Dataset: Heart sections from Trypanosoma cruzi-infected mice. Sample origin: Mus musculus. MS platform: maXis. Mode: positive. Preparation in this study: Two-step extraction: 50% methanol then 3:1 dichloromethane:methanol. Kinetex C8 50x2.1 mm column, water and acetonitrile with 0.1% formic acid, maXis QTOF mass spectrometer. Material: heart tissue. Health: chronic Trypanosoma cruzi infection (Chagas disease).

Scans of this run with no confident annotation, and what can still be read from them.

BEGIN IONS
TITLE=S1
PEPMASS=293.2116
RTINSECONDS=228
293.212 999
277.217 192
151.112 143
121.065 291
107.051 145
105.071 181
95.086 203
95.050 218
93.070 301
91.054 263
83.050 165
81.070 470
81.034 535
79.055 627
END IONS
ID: Composition C18H29O3+; not identified further. This scan alone may not settle the call. (p = 0.97).
Peak formulas, by exact mass: 79.055 C6H7+; 81.034 C5H5O+; 81.070 C6H9+; 83.050 C5H7O+; 91.054 C7H7+; 93.070 C7H9+; 95.050 C6H7O+; 95.086 C7H11+; 105.071 C8H9+; 107.051 C7H7O+; 121.065 C8H9O+; 151.112 C10H15O+; 293.212 C18H29O3+ (precursor)

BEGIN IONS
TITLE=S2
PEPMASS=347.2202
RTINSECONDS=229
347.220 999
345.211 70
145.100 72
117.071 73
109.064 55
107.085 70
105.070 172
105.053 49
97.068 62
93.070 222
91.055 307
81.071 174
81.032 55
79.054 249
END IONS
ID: Ion formula probably C19H32NaO4+. Another ion of the same compound would help confirm this. (p = 0.88).
Peak formulas, by exact mass: 79.054 C6H7+; 81.032 C3H6NaO+; 81.071 C6H9+; 91.055 C7H7+; 93.070 C7H9+; 105.053 C4H9O3+; 105.070 C8H9+; 107.085 C8H11+; 117.071 C9H9+; 347.220 C19H32NaO4+ (precursor)

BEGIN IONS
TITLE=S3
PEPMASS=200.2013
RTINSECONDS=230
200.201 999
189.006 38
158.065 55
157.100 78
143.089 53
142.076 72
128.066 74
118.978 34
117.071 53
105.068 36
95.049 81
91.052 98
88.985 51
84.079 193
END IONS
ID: Ion formula probably C12H26NO+. This scan alone may not settle the call.
